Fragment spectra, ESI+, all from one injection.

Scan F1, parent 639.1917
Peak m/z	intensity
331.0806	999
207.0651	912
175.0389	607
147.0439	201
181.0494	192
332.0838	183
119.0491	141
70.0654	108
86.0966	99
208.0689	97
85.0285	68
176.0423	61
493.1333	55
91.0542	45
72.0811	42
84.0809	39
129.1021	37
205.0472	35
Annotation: Fragments with one fitting formula: 86.0966 C5H12N+, 85.0285 C4H5O2+, 70.0654 C4H8N+. RT = 164 s

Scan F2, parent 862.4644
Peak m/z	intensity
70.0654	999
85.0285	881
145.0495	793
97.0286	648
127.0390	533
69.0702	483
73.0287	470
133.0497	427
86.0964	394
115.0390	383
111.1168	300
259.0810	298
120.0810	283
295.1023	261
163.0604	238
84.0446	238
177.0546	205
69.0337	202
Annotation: Ion formula probably C38H72NO20+. Estimated probability 0.54. RT = 178 s.
Peak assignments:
295.1023 = C11H19O9+
259.0810 = C11H15O7+
177.0546 = C10H9O3+
163.0604 = C6H11O5+
145.0495 = C6H9O4+
133.0497 = C5H9O4+
115.0390 = C5H7O3+
111.1168 = C8H15+
97.0286 = C5H5O2+
85.0285 = C4H5O2+
73.0287 = C3H5O2+
69.0702 = C5H9+
69.0337 = C4H5O+

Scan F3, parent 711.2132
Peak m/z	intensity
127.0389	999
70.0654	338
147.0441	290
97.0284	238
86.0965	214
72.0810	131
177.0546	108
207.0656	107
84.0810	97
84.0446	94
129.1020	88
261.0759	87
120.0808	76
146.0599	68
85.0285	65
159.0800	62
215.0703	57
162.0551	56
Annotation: Fragments with one fitting formula: 120.0808 C8H10N+, 97.0284 C5H5O2+, 86.0965 C5H12N+, 85.0285 C4H5O2+, 84.0810 C5H10N+, 84.0446 C4H6NO+, 72.0810 C4H10N+, 70.0654 C4H8N+. Possible markers: 86.0965 (leucine or isoleucine immonium), 70.0654 (proline immonium). RT = 169 s

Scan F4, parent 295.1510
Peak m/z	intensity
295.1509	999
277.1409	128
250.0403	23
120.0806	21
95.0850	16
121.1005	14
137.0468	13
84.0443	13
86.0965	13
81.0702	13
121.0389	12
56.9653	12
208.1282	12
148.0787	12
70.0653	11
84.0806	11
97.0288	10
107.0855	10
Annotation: Mass differences fit H2O to 277.1409. Fragments with one fitting formula: 121.1005 C9H13+, 120.0806 C8H10N+, 107.0855 C8H11+, 97.0288 C5H5O2+, 95.0850 C7H11+, 86.0965 C5H12N+, 84.0806 C5H10N+, 84.0443 C4H6NO+, 81.0702 C6H9+, 70.0653 C4H8N+. Possible markers: 120.0806 (phenylalanine immonium). RT = 163 s

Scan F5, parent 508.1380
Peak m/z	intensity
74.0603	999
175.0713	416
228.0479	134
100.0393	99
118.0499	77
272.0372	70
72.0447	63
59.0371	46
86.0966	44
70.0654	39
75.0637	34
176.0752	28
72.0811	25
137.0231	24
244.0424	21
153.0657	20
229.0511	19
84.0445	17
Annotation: Ranked ion formulas (unconfirmed): C22H26N3O9S+, score 0.10. Fragments with one fitting formula: 118.0499 C4H8NO3+, 100.0393 C4H6NO2+, 74.0603 C3H8NO+, 72.0447 C3H6NO+. RT = 166 s

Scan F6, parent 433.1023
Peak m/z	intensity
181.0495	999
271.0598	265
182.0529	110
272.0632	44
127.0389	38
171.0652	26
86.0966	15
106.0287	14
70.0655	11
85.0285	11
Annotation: Ranked ion formulas (unconfirmed): C23H17N2O7+, score 0.37; C15H21N4O9S+, score 0.17. RT = 167 s

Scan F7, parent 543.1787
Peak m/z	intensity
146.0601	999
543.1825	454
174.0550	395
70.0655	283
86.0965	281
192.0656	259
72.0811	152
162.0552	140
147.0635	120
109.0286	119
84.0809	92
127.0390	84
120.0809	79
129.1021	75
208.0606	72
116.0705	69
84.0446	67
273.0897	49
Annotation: Fragments with one fitting formula: 120.0809 C8H10N+, 116.0705 C5H10NO2+, 109.0286 C6H5O2+, 86.0965 C5H12N+, 84.0809 C5H10N+, 84.0446 C4H6NO+, 72.0811 C4H10N+, 70.0655 C4H8N+. Possible markers: 70.0655 (proline immonium). RT = 164 s

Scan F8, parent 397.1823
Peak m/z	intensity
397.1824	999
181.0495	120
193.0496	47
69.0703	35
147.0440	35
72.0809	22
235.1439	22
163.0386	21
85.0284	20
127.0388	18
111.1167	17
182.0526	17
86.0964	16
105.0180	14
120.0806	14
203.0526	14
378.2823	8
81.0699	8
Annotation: Fragments with one fitting formula: 120.0806 C8H10N+, 111.1167 C8H15+, 105.0180 C3H5O4+, 86.0964 C5H12N+, 85.0284 C4H5O2+, 81.0699 C6H9+, 72.0809 C4H10N+, 69.0703 C5H9+. RT = 171 s

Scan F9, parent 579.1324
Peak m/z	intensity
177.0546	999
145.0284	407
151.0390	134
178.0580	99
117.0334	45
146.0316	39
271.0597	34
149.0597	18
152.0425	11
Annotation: Ion formula probably C26H27O15+. Estimated probability 0.79. RT = 162 s.
Peak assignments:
177.0546 = C10H9O3+
151.0390 = C8H7O3+
145.0284 = C9H5O2+
117.0334 = C8H5O+

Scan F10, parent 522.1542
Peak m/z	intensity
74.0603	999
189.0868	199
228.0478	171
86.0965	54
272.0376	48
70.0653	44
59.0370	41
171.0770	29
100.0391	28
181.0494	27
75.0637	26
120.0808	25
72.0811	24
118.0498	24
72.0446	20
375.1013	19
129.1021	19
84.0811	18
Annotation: Ranked ion formulas (unconfirmed): C23H28N3O9S+, score 0.10. Fragments with one fitting formula: 86.0965 C5H12N+, 74.0603 C3H8NO+. RT = 167 s

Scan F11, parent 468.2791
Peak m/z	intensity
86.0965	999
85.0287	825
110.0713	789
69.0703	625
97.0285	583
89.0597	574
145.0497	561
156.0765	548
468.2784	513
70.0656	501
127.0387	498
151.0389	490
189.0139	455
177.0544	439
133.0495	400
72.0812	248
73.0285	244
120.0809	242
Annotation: Fragments with one fitting formula: 156.0765 C6H10N3O2+, 120.0809 C8H10N+, 110.0713 C5H8N3+, 97.0285 C5H5O2+, 89.0597 C4H9O2+, 86.0965 C5H12N+, 85.0287 C4H5O2+, 73.0285 C3H5O2+, 72.0812 C4H10N+, 70.0656 C4H8N+, 69.0703 C5H9+. Possible markers: 120.0809 (phenylalanine immonium), 110.0713 (histidine immonium), 89.0597 (polyethylene glycol unit). RT = 177 s

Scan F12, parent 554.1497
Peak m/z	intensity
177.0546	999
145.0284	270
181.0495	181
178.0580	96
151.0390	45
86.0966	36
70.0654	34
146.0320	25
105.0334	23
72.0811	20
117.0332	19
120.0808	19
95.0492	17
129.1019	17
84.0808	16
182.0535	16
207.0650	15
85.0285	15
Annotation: Ion C24H28NO14+, likely [M+NH4]+ of C24H24O14; structure open. Estimated probability 0.72. RT = 168 s.
Chance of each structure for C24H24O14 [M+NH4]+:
COc1cc(C=CC(=O)OC(C(O)C(=O)O)C(O)C(OC(=O)c2ccc(O)c(OC)c2)C(=O)O)ccc1O (in silico): 0.07
COc1cc(C=CC(=O)OC(C(=O)O)C(O)C(O)C(OC(=O)c2ccc(O)c(OC)c2)C(=O)O)ccc1O (in silico): 0.06
none of these: 0.87
Peak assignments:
181.0495 = C9H9O4+
177.0546 = C10H9O3+
151.0390 = C8H7O3+
145.0284 = C9H5O2+

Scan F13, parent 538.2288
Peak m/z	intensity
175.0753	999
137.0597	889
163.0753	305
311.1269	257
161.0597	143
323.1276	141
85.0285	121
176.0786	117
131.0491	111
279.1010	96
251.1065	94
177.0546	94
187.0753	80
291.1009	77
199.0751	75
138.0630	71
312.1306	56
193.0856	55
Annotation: Tentatively COc1cc(C2Oc3c(OC)cc(C=CCO)cc3C2COC2OC(CO)C(O)C(O)C2O)ccc1O or a related isomer (C26H32O11, [M+NH4]+). Likely class: 2-arylbenzofuran flavonoids. Estimated probability 0.51. RT = 163 s.
Chance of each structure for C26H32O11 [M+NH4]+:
Dehydrodiconiferyl alcohol 4-O-beta-D-glucopyranoside, COc1cc(C2Oc3c(OC)cc(C=CCO)cc3C2CO)ccc1OC1OC(CO)C(O)C(O)C1O: 0.30
COc1cc(C2Oc3c(OC)cc(C=CCO)cc3C2COC2OC(CO)C(O)C(O)C2O)ccc1O: 0.05
COc1cc(C2Oc3c(OC)cc(C=CCOC4OC(CO)C(O)C(O)C4O)cc3C2CO)ccc1O: 0.05
none of these: 0.60
Peak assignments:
311.1269 = C19H19O4+
291.1009 = C19H15O3+
279.1010 = C18H15O3+
251.1065 = C17H15O2+
199.0751 = C13H11O2+
193.0856 = C11H13O3+
187.0753 = C12H11O2+
177.0546 = C10H9O3+
175.0753 = C11H11O2+
163.0753 = C10H11O2+
161.0597 = C10H9O2+
137.0597 = C8H9O2+
131.0491 = C9H7O+
85.0285 = C4H5O2+

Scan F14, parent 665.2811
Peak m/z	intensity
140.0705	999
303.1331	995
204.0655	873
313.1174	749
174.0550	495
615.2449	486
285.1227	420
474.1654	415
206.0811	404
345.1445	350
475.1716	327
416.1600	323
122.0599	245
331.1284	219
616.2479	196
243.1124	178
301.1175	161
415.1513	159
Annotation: Ion formula probably C34H41N4O10+. Estimated probability 0.56. RT = 173 s.
Peak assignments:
615.2449 = C33H35N4O8+
475.1716 = C23H27N2O9+
474.1654 = C26H24N3O6+
416.1600 = C24H22N3O4+
415.1513 = C21H23N2O7+
345.1445 = C18H21N2O5+
331.1284 = C17H19N2O5+
313.1174 = C17H17N2O4+
303.1331 = C16H19N2O4+
301.1175 = C16H17N2O4+
285.1227 = C16H17N2O3+
243.1124 = C14H15N2O2+
206.0811 = C11H12NO3+
204.0655 = C11H10NO3+
174.0550 = C10H8NO2+
140.0705 = C7H10NO2+
122.0599 = C7H8NO+

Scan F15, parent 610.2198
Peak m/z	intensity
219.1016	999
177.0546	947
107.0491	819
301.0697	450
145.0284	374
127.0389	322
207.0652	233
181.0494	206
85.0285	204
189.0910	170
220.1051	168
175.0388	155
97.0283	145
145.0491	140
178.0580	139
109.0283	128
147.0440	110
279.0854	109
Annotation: Fragments with one fitting formula: 107.0491 C7H7O+, 85.0285 C4H5O2+. RT = 162 s

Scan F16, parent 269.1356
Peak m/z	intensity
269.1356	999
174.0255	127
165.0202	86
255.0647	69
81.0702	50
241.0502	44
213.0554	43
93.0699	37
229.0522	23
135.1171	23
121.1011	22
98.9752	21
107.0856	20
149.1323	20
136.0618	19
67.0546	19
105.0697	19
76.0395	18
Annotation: Ion formula C12H22NaO5+; adduct and structure open. Another ion of the same compound would help confirm this. RT = 168 s

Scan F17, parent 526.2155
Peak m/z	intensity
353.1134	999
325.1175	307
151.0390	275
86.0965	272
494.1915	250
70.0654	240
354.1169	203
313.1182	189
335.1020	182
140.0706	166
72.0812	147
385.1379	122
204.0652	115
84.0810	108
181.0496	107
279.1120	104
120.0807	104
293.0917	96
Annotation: Ion formula probably C27H32N3O8+. Estimated probability 0.53. RT = 168 s.
Peak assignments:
494.1915 = C26H28N3O7+
385.1379 = C20H21N2O6+
353.1134 = C19H17N2O5+
335.1020 = C19H15N2O4+
325.1175 = C18H17N2O4+
313.1182 = C17H17N2O4+
293.0917 = C17H13N2O3+
279.1120 = C17H15N2O2+
204.0652 = C11H10NO3+
181.0496 = C9H9O4+
151.0390 = C8H7O3+
140.0706 = C7H10NO2+
120.0807 = C8H10N+
86.0965 = C5H12N+
84.0810 = C5H10N+
72.0812 = C4H10N+
70.0654 = C4H8N+

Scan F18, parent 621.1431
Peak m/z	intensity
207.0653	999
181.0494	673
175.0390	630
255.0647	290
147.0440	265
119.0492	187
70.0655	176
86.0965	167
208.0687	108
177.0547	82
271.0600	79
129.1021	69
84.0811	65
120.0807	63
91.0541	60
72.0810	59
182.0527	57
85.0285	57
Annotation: Ranked ion formulas (unconfirmed): C23H29N2O18+, score 0.14. Fragments with one fitting formula: 120.0807 C8H10N+, 91.0541 C7H7+, 86.0965 C5H12N+, 85.0285 C4H5O2+, 84.0811 C5H10N+, 72.0810 C4H10N+, 70.0655 C4H8N+. Possible markers: 86.0965 (leucine or isoleucine immonium), 70.0655 (proline immonium). RT = 168 s

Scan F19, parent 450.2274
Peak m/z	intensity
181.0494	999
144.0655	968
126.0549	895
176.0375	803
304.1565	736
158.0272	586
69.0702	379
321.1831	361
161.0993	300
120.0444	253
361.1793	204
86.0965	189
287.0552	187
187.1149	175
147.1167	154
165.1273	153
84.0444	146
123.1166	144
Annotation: Ion C19H36N3O7S+, likely [M+H]+ of C19H35N3O7S; structure open. Estimated probability 0.75. RT = 167 s.
Peak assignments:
361.1793 = C16H29N2O5S+
321.1831 = C14H29N2O4S+
304.1565 = C14H26NO4S+
187.1149 = C10H19OS+
181.0494 = C9H9O4+
176.0375 = C6H10NO3S+
165.1273 = C11H17O+
161.0993 = C8H17OS+
158.0272 = C6H8NO2S+
147.1167 = C11H15+
144.0655 = C6H10NO3+
126.0549 = C6H8NO2+
123.1166 = C9H15+
120.0444 = C7H6NO+
86.0965 = C5H12N+
84.0444 = C4H6NO+
69.0702 = C5H9+

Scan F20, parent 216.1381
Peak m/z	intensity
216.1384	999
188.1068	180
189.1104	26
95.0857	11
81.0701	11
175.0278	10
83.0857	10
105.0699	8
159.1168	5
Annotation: Ion C14H18NO+, likely [M+H]+ of C14H17NO; structure open. This scan alone may not settle the call. Estimated probability 0.84. RT = 165 s.
Peak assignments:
216.1384 = precursor
188.1068 = C12H14NO+
105.0699 = C8H9+
95.0857 = C7H11+
83.0857 = C6H11+
81.0701 = C6H9+

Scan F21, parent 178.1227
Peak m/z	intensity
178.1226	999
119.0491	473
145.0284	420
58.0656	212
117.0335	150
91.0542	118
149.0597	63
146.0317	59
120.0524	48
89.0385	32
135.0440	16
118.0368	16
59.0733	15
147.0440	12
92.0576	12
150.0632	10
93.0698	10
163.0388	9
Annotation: Ion C11H16NO+, likely [M]+ of C11H16NO; structure open. Estimated probability 0.83. RT = 167 s.
Chance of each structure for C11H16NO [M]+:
(3-formylphenyl)methyl-trimethylazanium, C[N+](C)(C)Cc1cccc(C=O)c1: 0.28
trimethyl(phenacyl)azanium, C[N+](C)(C)CC(=O)c1ccccc1: 0.17
(2-formylphenyl)methyl-trimethylazanium, C[N+](C)(C)Cc1ccccc1C=O: 0.10
(4-formylphenyl)methyl-trimethylazanium, C[N+](C)(C)Cc1ccc(C=O)cc1: 0.04
none of these: 0.41
Peak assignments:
178.1226 = precursor
119.0491 = C8H7O+
91.0542 = C7H7+
89.0385 = C7H5+
58.0656 = C3H8N+

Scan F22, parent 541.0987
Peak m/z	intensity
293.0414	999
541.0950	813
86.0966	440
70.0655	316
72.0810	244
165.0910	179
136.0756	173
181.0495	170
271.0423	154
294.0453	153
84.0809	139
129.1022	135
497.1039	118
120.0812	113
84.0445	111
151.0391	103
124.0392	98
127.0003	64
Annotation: Fragments with one fitting formula: 120.0812 C8H10N+, 86.0966 C5H12N+, 84.0809 C5H10N+, 84.0445 C4H6NO+, 72.0810 C4H10N+, 70.0655 C4H8N+. Possible markers: 70.0655 (proline immonium). RT = 172 s

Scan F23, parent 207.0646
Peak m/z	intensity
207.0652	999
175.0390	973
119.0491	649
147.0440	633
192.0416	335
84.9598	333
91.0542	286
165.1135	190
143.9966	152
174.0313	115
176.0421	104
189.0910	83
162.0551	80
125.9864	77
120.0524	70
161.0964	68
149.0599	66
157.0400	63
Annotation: Likely Sinapic acid, COc1cc(C=CC(=O)O)cc(OC)c1O (C11H12O5, [M+H-H2O]+). Likely class: Cinnamic acids and derivatives. Estimated probability 0.81. RT = 178 s.
Chance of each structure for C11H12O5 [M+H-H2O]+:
Sinapic acid, COc1cc(C=CC(=O)O)cc(OC)c1O: 0.81
none of these: 0.19
Peak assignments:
207.0652 = precursor
192.0416 = C10H8O4+•
175.0390 = C10H7O3+
174.0313 = C10H6O3+•
149.0599 = C9H9O2+
147.0440 = C9H7O2+ coumaroyl acylium
119.0491 = C8H7O+
91.0542 = C7H7+ benzyl/tropylium

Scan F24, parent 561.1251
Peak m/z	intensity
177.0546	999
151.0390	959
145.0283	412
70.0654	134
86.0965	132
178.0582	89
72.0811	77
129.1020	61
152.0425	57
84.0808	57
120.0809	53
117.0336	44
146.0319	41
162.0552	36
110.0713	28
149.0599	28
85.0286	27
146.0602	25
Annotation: Fragments with one fitting formula: 120.0809 C8H10N+, 86.0965 C5H12N+, 84.0808 C5H10N+, 72.0811 C4H10N+, 70.0654 C4H8N+. RT = 164 s

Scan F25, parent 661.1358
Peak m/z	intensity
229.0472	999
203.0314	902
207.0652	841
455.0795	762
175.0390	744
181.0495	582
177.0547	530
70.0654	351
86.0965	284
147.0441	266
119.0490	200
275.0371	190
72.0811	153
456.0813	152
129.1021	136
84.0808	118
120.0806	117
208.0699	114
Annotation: Fragments with one fitting formula: 120.0806 C8H10N+, 86.0965 C5H12N+, 84.0808 C5H10N+, 72.0811 C4H10N+, 70.0654 C4H8N+. Possible markers: 86.0965 (leucine or isoleucine immonium), 70.0654 (proline immonium). RT = 167 s

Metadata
Species: Mus musculus
MS platform: Q Exactive
Preparation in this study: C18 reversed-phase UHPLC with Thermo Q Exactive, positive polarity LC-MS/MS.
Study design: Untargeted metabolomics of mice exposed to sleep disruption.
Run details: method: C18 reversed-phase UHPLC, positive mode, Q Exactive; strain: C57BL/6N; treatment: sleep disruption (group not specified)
Data set: ONR MouseStudy
MassIVE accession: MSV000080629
